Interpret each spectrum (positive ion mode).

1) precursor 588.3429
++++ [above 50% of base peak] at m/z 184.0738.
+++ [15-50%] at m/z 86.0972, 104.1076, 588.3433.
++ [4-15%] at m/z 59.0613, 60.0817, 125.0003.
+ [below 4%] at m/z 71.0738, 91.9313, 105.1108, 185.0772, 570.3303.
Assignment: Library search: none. Formula: undetermined. Low-mass fragments fit 104.1076 C5H14NO+, 86.0972 C5H12N+, 59.0613 C2H7N2+. Observed at 2.9 min.

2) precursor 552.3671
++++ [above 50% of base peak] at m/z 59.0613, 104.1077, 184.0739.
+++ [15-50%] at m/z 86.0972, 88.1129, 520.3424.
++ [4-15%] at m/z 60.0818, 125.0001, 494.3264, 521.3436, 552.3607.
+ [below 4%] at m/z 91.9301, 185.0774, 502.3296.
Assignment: The ion is C27H55NO8P+. Likely class: Glycerophospholipids. Observed at 2.9 min.
Peak formulas, by exact mass: m/z 60.0818 C3H10N+; m/z 86.0972 C5H12N+; m/z 88.1129 C5H14N+; m/z 104.1077 C5H14NO+; m/z 125.0001 C2H6O4P+; m/z 494.3264 C24H49NO7P+ loss of C3H6O; m/z 520.3424 C26H51NO7P+ loss of CH4O

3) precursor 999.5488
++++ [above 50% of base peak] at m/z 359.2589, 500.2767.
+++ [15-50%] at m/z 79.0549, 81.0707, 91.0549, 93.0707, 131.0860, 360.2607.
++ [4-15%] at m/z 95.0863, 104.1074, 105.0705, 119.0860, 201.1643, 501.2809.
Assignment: Likely the lipid LPE 20:5 (C25H42NO7P, [2M+H]+). This ion alone may not settle the call. Observed at 2.7 min.
Peak formulas, by exact mass: m/z 79.0549 C6H7+; m/z 81.0707 C6H9+; m/z 91.0549 C7H7+; m/z 93.0707 C7H9+; m/z 95.0863 C7H11+; m/z 104.1074 C5H14NO+; m/z 105.0705 C8H9+; m/z 119.0860 C9H11+; m/z 131.0860 C10H11+; m/z 201.1643 C15H21+

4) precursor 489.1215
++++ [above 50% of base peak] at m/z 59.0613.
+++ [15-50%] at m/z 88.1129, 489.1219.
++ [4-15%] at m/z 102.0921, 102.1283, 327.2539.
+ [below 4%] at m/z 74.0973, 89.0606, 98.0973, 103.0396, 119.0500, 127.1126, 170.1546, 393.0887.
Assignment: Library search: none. Formula: undetermined. Low-mass fragments fit 88.1129 C5H14N+, 59.0613 C2H7N2+. Observed at 1.9 min.

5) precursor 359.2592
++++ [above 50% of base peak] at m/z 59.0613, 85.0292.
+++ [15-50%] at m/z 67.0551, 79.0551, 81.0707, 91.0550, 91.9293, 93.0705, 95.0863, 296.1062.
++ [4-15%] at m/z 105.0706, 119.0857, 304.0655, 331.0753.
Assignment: Tentative composition C23H35O3+. Possibly formed in the source. Observed at 2.6 min.
Peak formulas, by exact mass: m/z 67.0551 C5H7+; m/z 79.0551 C6H7+; m/z 81.0707 C6H9+; m/z 85.0292 C4H5O2+; m/z 91.0550 C7H7+; m/z 93.0705 C7H9+; m/z 95.0863 C7H11+; m/z 105.0706 C8H9+; m/z 119.0857 C9H11+

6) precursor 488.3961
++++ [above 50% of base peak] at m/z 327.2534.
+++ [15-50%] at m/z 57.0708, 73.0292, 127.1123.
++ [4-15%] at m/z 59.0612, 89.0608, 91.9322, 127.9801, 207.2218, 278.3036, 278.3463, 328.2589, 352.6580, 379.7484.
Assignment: Tentative composition C27H54NO6+. Observed at 0.3 min.
Peak formulas, by exact mass: m/z 57.0708 C4H9+; m/z 73.0292 C3H5O2+; m/z 127.1123 C8H15O+; m/z 327.2534 C19H35O4+

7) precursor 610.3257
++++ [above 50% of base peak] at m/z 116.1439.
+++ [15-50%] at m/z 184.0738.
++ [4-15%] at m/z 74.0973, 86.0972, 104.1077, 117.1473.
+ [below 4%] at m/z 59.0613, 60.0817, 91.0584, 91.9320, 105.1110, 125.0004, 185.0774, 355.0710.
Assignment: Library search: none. Formula: undetermined. Low-mass fragments fit 116.1439 C7H18N+, 104.1077 C5H14NO+, 86.0972 C5H12N+, 74.0973 C4H12N+. Observed at 2.2 min.

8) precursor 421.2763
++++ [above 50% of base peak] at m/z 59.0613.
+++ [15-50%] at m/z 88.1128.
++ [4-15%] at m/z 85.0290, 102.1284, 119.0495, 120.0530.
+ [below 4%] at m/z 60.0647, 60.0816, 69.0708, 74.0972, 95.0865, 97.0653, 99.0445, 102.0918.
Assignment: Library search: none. Formula candidates: C17H37N6O6+ (97% of fragment height). Low-mass fragments fit 102.1284 C6H16N+, 88.1128 C5H14N+, 85.0290 C4H5O2+, 59.0613 C2H7N2+. Observed at 1.9 min.

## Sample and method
Organism or sample type: Homo sapiens
Acquired on: Q-Exactive
Preparation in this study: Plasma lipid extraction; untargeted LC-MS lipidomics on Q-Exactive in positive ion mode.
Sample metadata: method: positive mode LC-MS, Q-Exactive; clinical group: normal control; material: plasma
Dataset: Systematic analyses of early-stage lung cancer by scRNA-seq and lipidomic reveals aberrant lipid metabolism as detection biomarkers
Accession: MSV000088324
